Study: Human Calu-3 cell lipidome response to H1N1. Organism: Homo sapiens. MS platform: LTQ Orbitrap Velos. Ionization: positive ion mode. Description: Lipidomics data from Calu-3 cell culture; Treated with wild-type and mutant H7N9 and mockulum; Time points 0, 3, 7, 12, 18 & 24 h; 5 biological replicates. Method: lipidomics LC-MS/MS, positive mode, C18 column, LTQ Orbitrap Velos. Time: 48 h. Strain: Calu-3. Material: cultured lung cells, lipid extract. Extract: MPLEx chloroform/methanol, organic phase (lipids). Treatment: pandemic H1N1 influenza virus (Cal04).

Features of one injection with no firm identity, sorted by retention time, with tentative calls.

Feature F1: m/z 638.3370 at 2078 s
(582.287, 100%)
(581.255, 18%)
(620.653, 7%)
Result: Best ion formula, uncertain: C33H54NO7P2+. Another ion of the same compound would help confirm this.

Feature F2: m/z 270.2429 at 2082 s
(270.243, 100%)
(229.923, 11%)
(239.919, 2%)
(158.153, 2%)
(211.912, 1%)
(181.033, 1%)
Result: Best ion formula, uncertain: C16H32NO2+. This scan alone may not settle the call.

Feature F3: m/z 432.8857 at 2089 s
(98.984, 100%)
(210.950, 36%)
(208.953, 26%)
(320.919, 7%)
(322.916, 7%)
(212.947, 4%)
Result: Likely inorganic or metal-containing ion.

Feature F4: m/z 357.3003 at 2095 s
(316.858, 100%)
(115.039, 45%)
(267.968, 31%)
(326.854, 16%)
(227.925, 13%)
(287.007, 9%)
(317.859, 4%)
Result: Best ion formula, uncertain: C21H41O4+. Some main peaks are unassigned, so the spectrum may be mixed.

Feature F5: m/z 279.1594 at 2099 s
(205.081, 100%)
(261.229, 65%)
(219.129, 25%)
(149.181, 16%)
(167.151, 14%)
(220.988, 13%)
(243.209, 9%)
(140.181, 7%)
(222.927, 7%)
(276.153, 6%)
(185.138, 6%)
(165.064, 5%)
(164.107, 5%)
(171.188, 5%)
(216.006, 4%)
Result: Ion formula C16H23O4+; adduct and structure open. This scan alone may not settle the call. Some main peaks are unassigned, so the spectrum may be mixed.

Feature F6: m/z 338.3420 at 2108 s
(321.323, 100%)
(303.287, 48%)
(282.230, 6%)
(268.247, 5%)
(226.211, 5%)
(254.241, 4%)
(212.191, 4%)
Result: Ion formula C22H44NO+; adduct and structure open. This scan alone may not settle the call. Some main peaks are unassigned, so the spectrum may be mixed.

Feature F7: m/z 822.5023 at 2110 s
(822.501, 100%) C48H69N3NaO7+ (precursor)
(604.335, 45%)
(386.168, 44%) C18H25N3NaO5+
(184.073, 10%) C10H11NNaO+
(219.174, 4%) C15H23O+
(370.173, 2%) C18H25N3NaO4+
Result: Best ion formula, uncertain: C48H69N3NaO7+. Class: Benzene and substituted derivatives.
Candidates for C48H69N3O7 [M+Na]+, with the chance of each: CC(C)(C)c1cc(Cn2c(=O)n(Cc3cc(C(C)(C)C)c(O)c(C(C)(C)C)c3)c(=O)n(Cc3cc(C(C)(C)C)c(O)c(C(C)(C)CO)c3)c2=O)cc(C(C)(C)C)c1O (in silico): 0.06; CC(C)(C)c1cc(Cn2c(=O)n(Cc3cc(C(C)(C)C)c(O)c(C(C)(C)C)c3)c(=O)n(Cc3cc(C(C)(C)C)c(O)c(C(C)(C)C)c3O)c2=O)cc(C(C)(C)C)c1O (in silico): 0.05; CC(C)(C)c1cc(Cn2c(=O)n(Cc3cc(C(C)(C)C)c(O)c(C(C)(C)C)c3)c(=O)n(C(O)c3cc(C(C)(C)C)c(O)c(C(C)(C)C)c3)c2=O)cc(C(C)(C)C)c1O (in silico): 0.04; something else: 0.85

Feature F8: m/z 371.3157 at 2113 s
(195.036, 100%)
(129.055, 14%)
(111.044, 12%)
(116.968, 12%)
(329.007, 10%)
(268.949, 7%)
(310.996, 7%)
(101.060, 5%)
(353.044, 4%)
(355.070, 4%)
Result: Ion formula C22H43O4+; adduct and structure open. Some main peaks are unassigned, so the spectrum may be mixed.

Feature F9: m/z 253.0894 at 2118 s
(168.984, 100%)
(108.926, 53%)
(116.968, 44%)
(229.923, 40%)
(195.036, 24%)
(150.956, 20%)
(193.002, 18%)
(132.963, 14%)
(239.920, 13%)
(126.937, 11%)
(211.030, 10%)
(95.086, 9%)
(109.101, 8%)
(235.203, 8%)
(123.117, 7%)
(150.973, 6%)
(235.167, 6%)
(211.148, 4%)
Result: Low-mass fragments fit 123.117 C9H15+, 109.101 C8H13+, 95.086 C7H11+. No formula scored well. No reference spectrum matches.

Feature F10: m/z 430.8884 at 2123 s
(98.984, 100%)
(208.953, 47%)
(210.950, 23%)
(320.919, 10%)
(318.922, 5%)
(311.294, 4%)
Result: Likely inorganic or metal-containing ion.

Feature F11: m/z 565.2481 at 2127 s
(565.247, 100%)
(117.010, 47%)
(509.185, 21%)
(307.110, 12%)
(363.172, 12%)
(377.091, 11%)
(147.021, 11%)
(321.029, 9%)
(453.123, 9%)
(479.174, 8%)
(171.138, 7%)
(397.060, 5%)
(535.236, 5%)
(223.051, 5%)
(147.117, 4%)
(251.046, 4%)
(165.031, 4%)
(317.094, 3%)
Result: Losses from the precursor: CH2O to 535.236, C4H8 to 509.185. Low-mass fragments fit 147.117 C11H15+. No formula scored well. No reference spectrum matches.

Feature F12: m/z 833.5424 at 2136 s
(184.073, 100%) C5H15NO4P+
(746.480, 18%) C45H67N2O5P+•
(185.076, 17%)
(213.002, 5%)
(714.376, 5%)
(264.122, 5%) C14H18NO4+
(162.995, 5%)
(412.233, 4%)
(452.983, 4%)
Result: A weak lead: PC 38:9;O, C46H74NO9P, [M+NH4]+. This scan alone may not settle the call.

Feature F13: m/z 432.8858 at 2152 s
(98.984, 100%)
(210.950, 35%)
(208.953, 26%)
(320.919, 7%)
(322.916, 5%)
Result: Likely inorganic or metal-containing ion.

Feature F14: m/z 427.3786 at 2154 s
(111.044, 100%) C6H7O2+
(101.060, 66%) C5H9O2+
(129.055, 50%) C6H9O3+
(164.923, 4%)
Result: Likely formula C26H50O4 ([M+H]+, ion C26H51O4+).
Candidates for C26H50O4 [M+H]+, with the chance of each: bis(8-methylnonyl) hexanedioate, CC(C)CCCCCCCOC(=O)CCCCC(=O)OCCCCCCCC(C)C: 0.21; didecyl hexanedioate, CCCCCCCCCCOC(=O)CCCCC(=O)OCCCCCCCCCC: 0.08; bis(5-methyl-2-propan-2-ylhexyl) hexanedioate, CC(C)CCC(COC(=O)CCCCC(=O)OCC(CCC(C)C)C(C)C)C(C)C: 0.03; something else: 0.68

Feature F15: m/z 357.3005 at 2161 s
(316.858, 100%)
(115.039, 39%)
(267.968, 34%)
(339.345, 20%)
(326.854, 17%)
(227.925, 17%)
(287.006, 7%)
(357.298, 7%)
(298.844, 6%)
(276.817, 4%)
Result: Best ion formula, uncertain: C21H41O4+. Some main peaks are unassigned, so the spectrum may be mixed.

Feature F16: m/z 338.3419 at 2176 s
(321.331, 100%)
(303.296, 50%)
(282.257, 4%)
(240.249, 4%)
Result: Ion formula C22H44NO+; adduct and structure open. This scan alone may not settle the call. Some main peaks are unassigned, so the spectrum may be mixed.

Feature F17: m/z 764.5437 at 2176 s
(184.073, 100%) C5H15NO4P+
(666.457, 21%)
(185.076, 14%)
(683.229, 10%)
(339.291, 8%) C21H39O3+
(186.079, 7%)
(482.804, 4%)
(311.093, 4%)
(122.926, 4%)
(481.494, 4%)
(136.979, 4%)
(125.923, 4%)
(586.066, 4%)
(567.973, 4%)
(176.169, 4%)
(317.935, 4%)
Result: Likely the lipid PS 34:0 (C40H78NO10P, [M+H]+).

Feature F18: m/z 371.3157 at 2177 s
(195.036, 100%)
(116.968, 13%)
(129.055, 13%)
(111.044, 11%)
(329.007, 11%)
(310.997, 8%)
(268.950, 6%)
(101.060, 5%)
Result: Ion formula C22H43O4+; adduct and structure open. Some main peaks are unassigned, so the spectrum may be mixed.

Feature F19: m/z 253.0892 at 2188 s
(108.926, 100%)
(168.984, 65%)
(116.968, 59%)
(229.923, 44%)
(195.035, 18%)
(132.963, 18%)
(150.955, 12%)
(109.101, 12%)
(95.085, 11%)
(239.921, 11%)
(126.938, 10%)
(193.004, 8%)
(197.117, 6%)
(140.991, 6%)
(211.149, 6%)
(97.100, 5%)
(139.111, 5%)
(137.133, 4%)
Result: Low-mass fragments fit 109.101 C8H13+, 95.085 C7H11+. No formula scored well. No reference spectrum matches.

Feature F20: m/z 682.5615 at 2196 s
(264.268, 100%) C18H34N+
(265.272, 83%)
(252.268, 12%) C17H34N+
(282.278, 11%) C18H36NO+
(253.272, 10%)
(359.027, 8%)
(283.283, 8%)
(667.199, 6%)
(341.015, 5%)
(221.084, 4%)
Result: Likely the lipid HexCer 34:1;O2 (C40H77NO8, [M+H-H2O]+).

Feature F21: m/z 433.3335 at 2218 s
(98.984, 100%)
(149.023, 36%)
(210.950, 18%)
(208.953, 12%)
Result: Best ion formula, uncertain: C27H45O4+. Some main peaks are unassigned, so the spectrum may be mixed.

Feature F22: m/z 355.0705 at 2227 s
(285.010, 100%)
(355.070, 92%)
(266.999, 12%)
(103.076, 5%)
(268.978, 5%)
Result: Likely siloxane background ion.

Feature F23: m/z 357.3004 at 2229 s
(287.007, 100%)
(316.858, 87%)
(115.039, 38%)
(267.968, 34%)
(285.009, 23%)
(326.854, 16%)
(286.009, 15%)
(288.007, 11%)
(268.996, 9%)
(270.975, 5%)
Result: Best ion formula, uncertain: C21H41O4+. This scan alone may not settle the call.

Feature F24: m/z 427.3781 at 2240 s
(111.044, 100%) C6H7O2+
(101.060, 71%) C5H9O2+
(129.055, 46%) C6H9O3+
Result: Likely formula C26H50O4 ([M+H]+, ion C26H51O4+).
Candidates for C26H50O4 [M+H]+, with the chance of each: bis(8-methylnonyl) hexanedioate, CC(C)CCCCCCCOC(=O)CCCCC(=O)OCCCCCCCC(C)C: 0.21; didecyl hexanedioate, CCCCCCCCCCOC(=O)CCCCC(=O)OCCCCCCCCCC: 0.08; bis(5-methyl-2-propan-2-ylhexyl) hexanedioate, CC(C)CCC(COC(=O)CCCCC(=O)OCC(CCC(C)C)C(C)C)C(C)C: 0.03; something else: 0.68

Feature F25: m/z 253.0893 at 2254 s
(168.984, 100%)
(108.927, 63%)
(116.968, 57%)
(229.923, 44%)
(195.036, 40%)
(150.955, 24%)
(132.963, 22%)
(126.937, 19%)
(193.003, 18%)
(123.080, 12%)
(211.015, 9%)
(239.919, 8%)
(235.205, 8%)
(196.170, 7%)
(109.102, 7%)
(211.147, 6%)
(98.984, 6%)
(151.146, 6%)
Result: Low-mass fragments fit 123.080 C8H11O+, 109.102 C8H13+. No formula scored well. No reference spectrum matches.
